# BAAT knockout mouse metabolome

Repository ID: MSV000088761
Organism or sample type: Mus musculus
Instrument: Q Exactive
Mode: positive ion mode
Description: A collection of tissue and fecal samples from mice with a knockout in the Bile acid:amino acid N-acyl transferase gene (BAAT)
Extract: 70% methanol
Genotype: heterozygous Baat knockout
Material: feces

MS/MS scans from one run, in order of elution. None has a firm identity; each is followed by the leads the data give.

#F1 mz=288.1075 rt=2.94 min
5 to 30% | 138.055 [C7H8NO2+]; 126.055 [C6H8NO2+]; 213.159; 210.077 [C10H12NO4+ (loss of C2H6O3)]; 80.049 [C5H6N+]; 53.039 [C4H5+]; 171.149; 84.081 [C5H10N+]; 84.044 [C4H6NO+]; 98.060 [C5H8NO+]; 96.044 [C5H6NO+]; 116.071 [C5H10NO2+]; 70.065 [C4H8N+]; 110.060 [C6H8NO+]
over 30% | 72.081 [C4H10N+]; 150.055 [C8H8NO2+]; 109.028 [C6H5O2+]; 86.096 [C5H12N+]; 81.033 [C5H5O+]; 108.044 [C6H6NO+]; 185.164; 168.065 [C8H10NO3+]
Call: Ion formula probably C12H18NO7+. Confidence 0.78.
Structure candidates, most likely first: 11% CC(=O)OCC1OC2OC(C)=NC2C(O)C1OC(C)=O as [M+H]+; 5% CC(=O)NC1C(O)OC(COC(C)=O)C(OC(C)=O)C1O as [M+H-H2O]+ (in silico); 3% CC(=O)NC1C2OCC(O2)C(OC(C)=O)C1OC(C)=O as [M+H]+; 81% something else

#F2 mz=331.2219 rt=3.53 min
up to 5% | 106.060; 67.054; 91.061; 56.050; 217.116; 187.145; 267.207; 244.109; 225.086
5 to 30% | 163.045; 132.044 [C8H6NO+]; 133.048; 268.190 [C15H26NO3+ (loss of CH5NO2)]; 86.096 [C5H12N+]; 70.065 [C4H8N+]; 105.057; 245.110; 72.081 [C4H10N+]; 116.070 [C5H10NO2+]
over 30% | 84.081 [C5H10N+]; 331.222 [C16H31N2O5+ (precursor)]; 130.086 [C6H12NO2+]
Call: Ion C16H31N2O5+, likely [M+H]+ of C16H30N2O5; structure open. Likely class: Carboxylic acids and derivatives. Confidence 0.90.
Structure candidates for C16H30N2O5 [M+H]+, most likely first: 12% NC(CCCCNC(=O)CCCCCCCCC(=O)O)C(=O)O (in silico); 7% NCCCCC(NC(=O)CCCCCCCCC(=O)O)C(=O)O (in silico); 81% something else

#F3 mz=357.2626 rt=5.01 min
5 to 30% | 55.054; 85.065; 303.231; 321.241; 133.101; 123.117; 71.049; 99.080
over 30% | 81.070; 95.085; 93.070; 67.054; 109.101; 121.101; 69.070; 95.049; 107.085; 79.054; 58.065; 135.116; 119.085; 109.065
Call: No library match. No confident formula. Neutral losses: 2 H2O to 321.241, 3 H2O to 303.231. Low-mass fragments fit 135.116 C10H15+, 133.101 C10H13+, 123.117 C9H15+, 119.085 C9H11+, 109.101 C8H13+, 109.065 C7H9O+, 107.085 C8H11+, 99.080 C6H11O+, 95.085 C7H11+, 95.049 C6H7O+, 93.070 C7H9+, 85.065 C5H9O+, 81.070 C6H9+, 79.054 C6H7+, 71.049 C4H7O+, 69.070 C5H9+, 67.054 C5H7+, 58.065 C3H8N+, 55.054 C4H7+.

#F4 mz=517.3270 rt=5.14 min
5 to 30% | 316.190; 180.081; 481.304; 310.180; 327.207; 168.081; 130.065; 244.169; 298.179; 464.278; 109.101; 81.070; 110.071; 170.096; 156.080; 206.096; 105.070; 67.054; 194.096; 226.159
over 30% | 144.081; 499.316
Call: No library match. Ranked ion formulas (unconfirmed): C29H45N2O6+ (96% of fragment height). If right, neutral C29H44N2O6, [M+H]+. If C29H45N2O6+: peaks explained: 499.316 C29H43N2O5+, 481.304 C29H41N2O4+, 464.278 C29H38NO4+, 327.207 C20H27N2O2+, 316.190 C19H26NO3+, 310.180 C20H24NO2+, 298.179 C19H24NO2+, 244.169 C16H22NO+, 226.159 C16H20N+, 206.096 C15H12N+, 194.096 C14H12N+, 180.081 C13H10N+, 170.096 C12H12N+, 168.081 C12H10N+, 156.080 C11H10N+, 144.081 C10H10N+, 130.065 C9H8N+, 109.101 C8H13+, 105.070 C8H9+, 81.070 C6H9+, 67.054 C5H7+. Neutral losses: H2O to 499.316.

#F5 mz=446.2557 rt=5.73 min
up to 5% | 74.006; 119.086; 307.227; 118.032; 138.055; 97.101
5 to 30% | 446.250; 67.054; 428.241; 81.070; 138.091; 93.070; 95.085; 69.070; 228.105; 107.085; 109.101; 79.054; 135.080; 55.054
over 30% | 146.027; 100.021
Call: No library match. Ranked ion formulas (unconfirmed): C22H40NO6S+ (95% of fragment height). If right, neutral C22H39NO6S, [M+H]+. If C22H40NO6S+: fragment formulas: 228.105 C11H18NO2S+, 146.027 C5H8NO2S+, 138.091 C8H12NO+, 135.080 C9H11O+, 119.086 C9H11+, 109.101 C8H13+, 107.085 C8H11+, 100.021 C4H6NS+, 95.085 C7H11+, 93.070 C7H9+, 81.070 C6H9+, 79.054 C6H7+, 74.006 C2H4NS+, 69.070 C5H9+, 67.054 C5H7+, 55.054 C4H7+.

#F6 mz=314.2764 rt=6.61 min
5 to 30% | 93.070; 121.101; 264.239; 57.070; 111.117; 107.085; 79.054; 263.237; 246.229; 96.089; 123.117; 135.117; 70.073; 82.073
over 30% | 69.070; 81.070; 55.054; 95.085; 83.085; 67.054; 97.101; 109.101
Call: Ion formula probably C19H37O3+. What was isolated is the M+1 isotope of that ion. Confidence 0.84.

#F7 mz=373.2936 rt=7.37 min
5 to 30% | 149.096 [C10H13O+]; 313.274 [C19H37O3+ (loss of C2H4O2)]; 149.132 [C11H17+]; 123.116 [C9H15+]; 79.054 [C6H7+]; 111.117 [C8H15+]; 57.070 [C4H9+]; 133.101 [C10H13+]
over 30% | 69.070 [C5H9+]; 81.070 [C6H9+]; 95.085 [C7H11+]; 83.085 [C6H11+]; 55.054 [C4H7+]; 97.101 [C7H13+]; 263.237 [C18H31O+]; 67.054 [C5H7+]; 281.247 [C18H33O2+ (loss of C3H8O3)]; 109.101 [C8H13+]; 93.070 [C7H9+]; 245.226 [C18H29+]; 121.101; 107.085 [C8H11+]
Call: A weak lead: MG 18:1;O, C21H40O5, [M+H]+. Confidence 0.55.

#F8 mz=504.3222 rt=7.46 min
up to 5% | 219.911; 69.070 [C5H9+]; 171.015; 95.900; 102.055; 83.086 [C6H11+]
5 to 30% | 104.107; 86.096; 177.055; 183.079 [C13H11O+]; 124.999 [C2H6O4P+]; 119.085 [C9H11+]
over 30% | 375.171 [C21H28O4P+]; 57.070 [C4H9+]; 263.046 [C13H12O4P+]; 319.109 [C17H20O4P+]; 431.233 [C25H36O4P+ (loss of C4H11N)]; 487.296 [C29H44O4P+ (loss of NH3)]
Call: [M+NH4]+ of C29H43O4P; best candidate, uncertain: CC(C)(C)c1cc2c(c(C(C)(C)C)c1)OP(=O)(O)Oc1c(cc(C(C)(C)C)cc1C(C)(C)C)C2. Confidence 0.60.
Structure candidates for C29H43O4P [M+NH4]+, most likely first: 60% CC(C)(C)c1cc2c(c(C(C)(C)C)c1)OP(=O)(O)Oc1c(cc(C(C)(C)C)cc1C(C)(C)C)C2; 40% something else

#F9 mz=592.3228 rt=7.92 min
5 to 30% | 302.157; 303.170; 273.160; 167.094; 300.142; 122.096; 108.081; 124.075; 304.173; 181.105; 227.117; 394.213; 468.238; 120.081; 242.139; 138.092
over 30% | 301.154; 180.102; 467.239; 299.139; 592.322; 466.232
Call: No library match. No confident formula. Low-mass fragments fit 138.092 C8H12NO+, 124.075 C7H10NO+, 122.096 C8H12N+, 120.081 C8H10N+, 108.081 C7H10N+.

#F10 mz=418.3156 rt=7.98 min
5 to 30% | 79.054 [C6H7+]; 107.085 [C8H11+]; 341.268 [C20H37O4+ (loss of C2H7NO2)]; 83.085 [C6H11+]; 109.101 [C8H13+]; 55.054 [C4H7+]; 149.133 [C11H17+]; 69.070 [C5H9+]; 119.085 [C9H11+]; 111.080 [C7H11O+]; 147.117 [C11H15+]; 133.101 [C10H13+]; 151.111 [C10H15O+]; 93.884
over 30% | 277.215; 309.242 [C19H33O3+]; 121.101; 93.070 [C7H9+]; 81.070 [C6H9+]; 135.116 [C10H15+]; 67.054 [C5H7+]; 95.085 [C7H11+]
Call: Ion formula probably C22H44NO6+. This ion alone may not settle the call. Confidence 0.86.

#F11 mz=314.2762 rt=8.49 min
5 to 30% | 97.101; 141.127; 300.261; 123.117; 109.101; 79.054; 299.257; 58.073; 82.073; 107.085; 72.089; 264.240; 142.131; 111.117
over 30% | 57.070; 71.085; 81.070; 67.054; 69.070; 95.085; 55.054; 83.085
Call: Ion C19H37O3+, likely [M+H]+ of C19H36O3; structure open. Likely class: Fatty Acyls. What was isolated is the M+1 isotope of that ion. Confidence 0.92.
